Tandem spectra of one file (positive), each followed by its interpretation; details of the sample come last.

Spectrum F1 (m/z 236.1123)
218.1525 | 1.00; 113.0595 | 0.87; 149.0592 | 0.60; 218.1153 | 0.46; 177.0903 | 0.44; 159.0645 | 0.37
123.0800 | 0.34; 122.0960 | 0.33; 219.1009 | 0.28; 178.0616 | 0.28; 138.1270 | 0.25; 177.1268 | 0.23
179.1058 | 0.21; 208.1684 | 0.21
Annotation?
Not annotated. Elutes at 310 s.

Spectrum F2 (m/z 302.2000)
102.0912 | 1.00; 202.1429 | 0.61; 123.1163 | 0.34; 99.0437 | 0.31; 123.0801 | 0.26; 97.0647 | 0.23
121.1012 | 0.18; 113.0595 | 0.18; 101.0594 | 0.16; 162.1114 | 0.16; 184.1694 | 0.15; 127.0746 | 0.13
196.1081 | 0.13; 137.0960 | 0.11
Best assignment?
Small ions: 123.1163 C9H15+, 121.1012 C9H13+. Elutes at 294 s.

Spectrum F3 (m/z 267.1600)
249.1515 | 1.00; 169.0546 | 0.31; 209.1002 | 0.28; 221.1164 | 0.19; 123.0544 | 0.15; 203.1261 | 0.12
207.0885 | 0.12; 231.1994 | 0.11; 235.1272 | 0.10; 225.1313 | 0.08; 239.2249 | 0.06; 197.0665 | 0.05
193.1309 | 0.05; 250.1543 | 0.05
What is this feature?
Composition C15H23O4+; not identified further. A better scan would help confirm this. Elutes at 338 s.

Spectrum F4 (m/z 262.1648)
129.0910 | 1.00 = C7H13O2+; 244.1313 | 0.92; 216.1209 | 0.54 = C10H18NO4+ (C2H6O lost); 97.0643 | 0.53 = C6H9O+; 128.1066 | 0.46; 113.0600 | 0.41 = C6H9O2+
245.0036 | 0.40; 137.0962 | 0.39 = C9H13O+; 140.1434 | 0.39; 244.1664 | 0.37; 123.0805 | 0.35 = C8H11O+; 217.1172 | 0.35
125.0596 | 0.32 = C7H9O2+; 101.0591 | 0.30 = C5H9O2+
What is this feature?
Tentative composition C12H24NO5+. The call may need more than this one scan. Confidence 0.68. Elutes at 274 s.

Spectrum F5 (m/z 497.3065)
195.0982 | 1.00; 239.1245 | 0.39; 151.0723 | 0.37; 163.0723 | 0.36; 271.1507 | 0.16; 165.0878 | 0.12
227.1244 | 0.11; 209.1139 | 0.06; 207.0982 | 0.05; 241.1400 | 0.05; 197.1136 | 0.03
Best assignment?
Candidate ion formulas, none certain: C22H45N2O10+, score 0.09. Elutes at 277 s.

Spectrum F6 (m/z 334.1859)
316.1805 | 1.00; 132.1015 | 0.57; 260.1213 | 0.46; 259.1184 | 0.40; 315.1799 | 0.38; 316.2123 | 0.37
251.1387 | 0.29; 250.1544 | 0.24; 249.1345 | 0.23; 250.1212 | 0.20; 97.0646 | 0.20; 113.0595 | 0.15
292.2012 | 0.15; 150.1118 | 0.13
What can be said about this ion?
Small ions: 150.1118 C6H16NO3+. Elutes at 330 s.

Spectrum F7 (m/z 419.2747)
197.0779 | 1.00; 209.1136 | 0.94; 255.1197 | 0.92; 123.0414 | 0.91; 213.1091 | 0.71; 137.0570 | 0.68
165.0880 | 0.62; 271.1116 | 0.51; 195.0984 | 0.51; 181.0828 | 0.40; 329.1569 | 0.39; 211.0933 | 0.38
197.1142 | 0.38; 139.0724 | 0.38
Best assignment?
No annotation. Elutes at 289 s.

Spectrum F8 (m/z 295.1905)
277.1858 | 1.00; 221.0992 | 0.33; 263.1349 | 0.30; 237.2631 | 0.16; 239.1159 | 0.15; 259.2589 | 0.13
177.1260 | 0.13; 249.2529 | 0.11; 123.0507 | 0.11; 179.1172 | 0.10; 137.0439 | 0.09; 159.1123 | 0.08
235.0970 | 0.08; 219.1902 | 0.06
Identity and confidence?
Tentative composition C17H27O4+. Some main peaks are unassigned, so the spectrum may be mixed. Elutes at 355 s.

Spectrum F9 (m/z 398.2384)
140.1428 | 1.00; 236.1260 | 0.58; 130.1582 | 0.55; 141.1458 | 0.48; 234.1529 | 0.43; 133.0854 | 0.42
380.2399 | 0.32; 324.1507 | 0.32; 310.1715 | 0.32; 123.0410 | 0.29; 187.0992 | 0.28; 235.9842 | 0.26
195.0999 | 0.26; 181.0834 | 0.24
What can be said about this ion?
Tentative composition C17H36NO9+. This ion alone may not settle the call. Elutes at 279 s.

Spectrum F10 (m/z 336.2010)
97.0647 | 1.00 = C6H9O+; 318.2044 | 0.99; 190.1065 | 0.79 = C8H16NO4+; 319.1862 | 0.77; 123.0797 | 0.73 = C8H11O+; 140.1437 | 0.68 = C9H18N+
113.0596 | 0.61 = C6H9O2+; 164.1072 | 0.60 = C10H14NO+; 318.1740 | 0.60; 99.0439 | 0.54 = C5H7O2+; 101.0596 | 0.46 = C5H9O2+; 173.0811 | 0.43 = C8H13O4+
319.2243 | 0.42; 156.1378 | 0.41 = C9H18NO+
Best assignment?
Tentative composition C15H30NO7+. This ion alone may not settle the call. Confidence 0.61. Elutes at 307 s.

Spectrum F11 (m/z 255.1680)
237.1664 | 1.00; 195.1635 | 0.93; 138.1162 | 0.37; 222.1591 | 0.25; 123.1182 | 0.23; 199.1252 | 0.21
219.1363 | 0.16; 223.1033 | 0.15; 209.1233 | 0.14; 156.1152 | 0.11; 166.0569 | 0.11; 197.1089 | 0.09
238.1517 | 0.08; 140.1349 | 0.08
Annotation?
Tentative composition C13H23N2O3+. A better scan would help confirm this. Some main peaks are unassigned, so the spectrum may be mixed. Elutes at 312 s.

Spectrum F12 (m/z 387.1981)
387.2012 | 1.00 = C17H32NaO8+ precursor; 255.1198 | 0.34 = C11H20NaO5+; 183.0625 | 0.29 = C7H12NaO4+; 255.1563 | 0.26 = C12H24NaO4+; 195.0987 | 0.26 = C9H16NaO3+; 313.1621 | 0.18
327.2138 | 0.18; 313.1980 | 0.17 = C15H30NaO5+ (C2H2O3 lost); 181.0833 | 0.17 = C8H14NaO3+; 197.1145 | 0.14 = C9H18NaO3+; 123.0415 | 0.09 = C5H8NaO2+; 139.0728 | 0.07 = C6H12NaO2+
197.0780 | 0.06 = C8H14NaO4+; 137.0571 | 0.06 = C6H10NaO2+
Best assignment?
C17H32NaO8+; most likely C17H32O8 as [M+Na]+. No structure assigned. Confidence 0.83. Elutes at 306 s.

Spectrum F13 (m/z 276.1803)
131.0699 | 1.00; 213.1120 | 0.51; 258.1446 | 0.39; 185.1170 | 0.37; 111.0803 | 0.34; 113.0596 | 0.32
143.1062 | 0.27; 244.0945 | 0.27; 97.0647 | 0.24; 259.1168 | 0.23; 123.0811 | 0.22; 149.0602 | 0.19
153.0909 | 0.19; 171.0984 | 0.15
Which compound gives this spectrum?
Losses from the precursor: C3H9NO2 to 185.1170. Candidate ion formulas, none certain: C13H26NO5+, score 0.30. Elutes at 313 s.

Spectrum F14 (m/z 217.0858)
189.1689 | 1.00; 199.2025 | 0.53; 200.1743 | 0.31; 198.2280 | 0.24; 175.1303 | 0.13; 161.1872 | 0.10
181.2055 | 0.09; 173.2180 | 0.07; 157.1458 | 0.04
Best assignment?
Composition C13H13O3+; not identified further. A better scan would help confirm this. Some main peaks are unassigned, so the spectrum may be mixed. Elutes at 353 s.

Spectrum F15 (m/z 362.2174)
99.0438 | 1.00 = C5H7O2+; 97.0647 | 0.72 = C6H9O+; 113.0595 | 0.72 = C6H9O2+; 91.0541 | 0.53 = C7H7+; 123.0802 | 0.46 = C8H11O+; 92.0575 | 0.39
101.0596 | 0.34 = C5H9O2+; 95.0855 | 0.30 = C7H11+; 111.0802 | 0.30 = C7H11O+; 344.1827 | 0.26; 344.2316 | 0.26; 115.0750 | 0.20 = C6H11O2+
109.1009 | 0.19 = C8H13+; 157.0852 | 0.18 = C8H13O3+
Identity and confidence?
Tentative composition C17H32NO7+. A better scan would help confirm this. Confidence 0.71. Elutes at 351 s.

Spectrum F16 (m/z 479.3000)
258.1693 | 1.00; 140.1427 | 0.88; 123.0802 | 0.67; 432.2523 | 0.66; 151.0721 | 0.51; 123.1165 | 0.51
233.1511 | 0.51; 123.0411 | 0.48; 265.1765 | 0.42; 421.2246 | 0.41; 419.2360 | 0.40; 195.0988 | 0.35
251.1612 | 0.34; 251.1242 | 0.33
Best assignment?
Tentative composition C27H43O7+. A better scan would help confirm this. Elutes at 338 s.

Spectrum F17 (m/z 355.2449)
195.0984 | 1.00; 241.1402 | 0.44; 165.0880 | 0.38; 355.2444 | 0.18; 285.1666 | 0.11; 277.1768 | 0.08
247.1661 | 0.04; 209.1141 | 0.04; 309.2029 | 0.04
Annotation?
Candidate ion formulas, none certain: C18H36NaO5+, score 0.12. Elutes at 298 s.

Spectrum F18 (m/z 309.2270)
123.0802 | 1.00 = C8H11O+; 117.0908 | 0.90 = C6H13O2+; 291.1573 | 0.70; 251.1252 | 0.69; 113.0596 | 0.44 = C6H9O2+; 137.0956 | 0.41 = C9H13O+
121.1008 | 0.35 = C9H13+; 221.1147 | 0.34; 109.1010 | 0.31 = C8H13+; 165.0905 | 0.30 = C10H13O2+; 209.1146 | 0.30; 291.1947 | 0.28
181.0853 | 0.27; 251.1633 | 0.26
What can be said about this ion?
Tentative composition C15H33O6+. Confidence 0.59. Elutes at 325 s.
Possible structures for C15H32O6 [M+H]+ (probability): PPG (5), CC(O)COC(C)COC(C)COC(C)COC(C)CO: 0.23 | 1,2,3-Tris((1-ethoxy)ethoxy)propane, CCOC(C)OCC(COC(C)OCC)OC(C)OCC: 0.08 | not listed: 0.69

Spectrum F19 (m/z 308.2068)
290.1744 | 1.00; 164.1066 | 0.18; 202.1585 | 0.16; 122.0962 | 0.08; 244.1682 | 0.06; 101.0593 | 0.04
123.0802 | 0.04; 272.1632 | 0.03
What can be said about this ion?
Unknown. Elutes at 345 s.

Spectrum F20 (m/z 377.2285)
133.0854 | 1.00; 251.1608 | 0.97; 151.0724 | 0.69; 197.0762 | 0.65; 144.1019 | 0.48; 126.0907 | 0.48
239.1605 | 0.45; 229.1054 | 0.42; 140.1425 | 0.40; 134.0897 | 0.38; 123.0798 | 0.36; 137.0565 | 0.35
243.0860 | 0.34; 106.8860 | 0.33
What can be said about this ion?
Small ions: 140.1425 C9H18N+. Candidate ion formulas, none certain: C17H33N2O7+, score 0.14. Elutes at 263 s.

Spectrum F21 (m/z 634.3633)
133.0856 | 1.00 = C6H13O3+; 133.0492 | 0.12 = C5H9O4+; 131.0699 | 0.12 = C6H11O3+; 177.1116 | 0.11 = C8H17O4+; 117.0908 | 0.07 = C6H13O2+; 113.0595 | 0.07 = C6H9O2+
115.0752 | 0.06 = C6H11O2+; 175.0954 | 0.04
Best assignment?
C27H56NO15+; most likely C27H52O15 as [M+NH4]+. No structure assigned. Confidence 0.88. Elutes at 286 s.
Possible structures for C27H52O15 [M+NH4]+ (probability): C=COCCOCCOCCOCCOCCOCCOCCOCCOCCOCCOCCOCCOC(=O)O (in silico): 0.09 | CC(=O)OCCOCCOCCOCCOCCOCCOCCOCCOCCOCCOCCOCCC(=O)O: 0.03 | C=COC(=O)OCCOCCOCCOCCOCCOCCOCCOCCOCCOCCOCCOCCO (in silico): 0.03 | not listed: 0.85

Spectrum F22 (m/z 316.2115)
102.0681 | 1.00; 123.0925 | 0.20; 184.1378 | 0.16; 255.1948 | 0.11 = C15H27O3+ (CH3NO2 lost); 299.2119 | 0.05; 298.2599 | 0.03
Which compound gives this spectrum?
Composition C16H30NO5+; not identified further. A better scan would help confirm this. Confidence 0.94. Elutes at 282 s.

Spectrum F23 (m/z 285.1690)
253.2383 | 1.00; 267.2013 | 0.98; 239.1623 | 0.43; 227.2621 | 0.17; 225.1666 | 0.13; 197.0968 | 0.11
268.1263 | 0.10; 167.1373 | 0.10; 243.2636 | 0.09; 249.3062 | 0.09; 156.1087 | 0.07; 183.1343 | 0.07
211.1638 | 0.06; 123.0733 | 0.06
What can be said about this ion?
Tentative composition C15H25O5+. This ion alone may not settle the call. Some main peaks are unassigned, so the spectrum may be mixed. Elutes at 293 s.

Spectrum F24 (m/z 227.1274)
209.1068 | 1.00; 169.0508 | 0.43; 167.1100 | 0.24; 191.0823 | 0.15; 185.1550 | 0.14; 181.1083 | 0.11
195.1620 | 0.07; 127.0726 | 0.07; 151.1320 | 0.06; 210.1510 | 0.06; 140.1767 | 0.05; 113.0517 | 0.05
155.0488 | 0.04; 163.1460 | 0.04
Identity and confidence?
Composition C12H19O4+; not identified further. A better scan would help confirm this. Some main peaks are unassigned, so the spectrum may be mixed. Elutes at 300 s.

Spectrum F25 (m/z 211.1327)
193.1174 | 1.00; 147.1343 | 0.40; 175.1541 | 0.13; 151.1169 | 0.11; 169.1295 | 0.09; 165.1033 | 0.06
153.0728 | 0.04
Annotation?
Tentative composition C12H19O3+. A better scan would help confirm this. Some main peaks are unassigned, so the spectrum may be mixed. Elutes at 276 s.

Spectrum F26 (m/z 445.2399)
445.2394 | 1.00 = C20H38NaO9+ precursor; 253.1406 | 0.52 = C12H22NaO4+; 195.0986 | 0.48 = C9H16NaO3+; 371.2035 | 0.37; 181.0832 | 0.36 = C8H14NaO3+; 313.1617 | 0.29 = C14H26NaO6+
239.1249 | 0.20 = C11H20NaO4+; 311.1822 | 0.16; 183.0624 | 0.14 = C7H12NaO4+; 137.0571 | 0.12 = C6H10NaO2+; 123.0414 | 0.10 = C5H8NaO2+; 237.1454 | 0.09 = C12H22NaO3+
297.1667 | 0.09 = C14H26NaO5+; 139.0727 | 0.08 = C6H12NaO2+
Best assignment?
Tentative composition C20H38NaO9+. Confidence 0.69. Elutes at 282 s.

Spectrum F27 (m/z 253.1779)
235.1704 | 1.00 = C15H23O2+ (H2O lost); 183.1007 | 0.81 = C10H15O3+ (C5H10 lost); 221.1602 | 0.16; 195.1240 | 0.14; 217.1541 | 0.10; 207.1538 | 0.08
151.0768 | 0.08; 193.1563 | 0.07; 123.0871 | 0.07; 211.1971 | 0.04; 236.0288 | 0.04; 113.0706 | 0.04
175.1571 | 0.03
Identity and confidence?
Tentative composition C15H25O3+. The call may need more than this one scan. Confidence 0.61. Elutes at 329 s.

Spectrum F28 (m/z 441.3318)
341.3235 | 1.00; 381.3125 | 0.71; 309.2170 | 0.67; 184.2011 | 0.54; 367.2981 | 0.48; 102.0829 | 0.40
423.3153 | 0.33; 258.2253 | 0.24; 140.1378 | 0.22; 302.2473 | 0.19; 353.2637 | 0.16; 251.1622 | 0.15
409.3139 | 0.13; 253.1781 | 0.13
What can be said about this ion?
Tentative composition C24H45N2O5+. A better scan would help confirm this. Elutes at 315 s.

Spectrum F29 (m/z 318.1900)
102.0911 | 1.00; 103.0944 | 0.46; 99.0439 | 0.24 = C5H7O2+; 123.1166 | 0.24 = C9H15+; 124.1199 | 0.22; 157.0855 | 0.14 = C8H13O3+
97.0649 | 0.08 = C6H9O+; 115.0753 | 0.06 = C6H11O2+; 104.0945 | 0.04; 125.1230 | 0.04; 115.0385 | 0.04; 104.0994 | 0.04
185.1732 | 0.03; 128.1064 | 0.03
Best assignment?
Tentative composition C15H28NO6+. The call may need more than this one scan. Confidence 0.69. Elutes at 291 s.

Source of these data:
Organism: Homo sapiens
MS platform: LTQ Orbitrap Velos
This injection: material: primary lung fibroblasts; time: 36 h; treatment: icMERS-CoV infection; method: lipidomics LC-MS/MS, HSST3 column, positive mode
Title: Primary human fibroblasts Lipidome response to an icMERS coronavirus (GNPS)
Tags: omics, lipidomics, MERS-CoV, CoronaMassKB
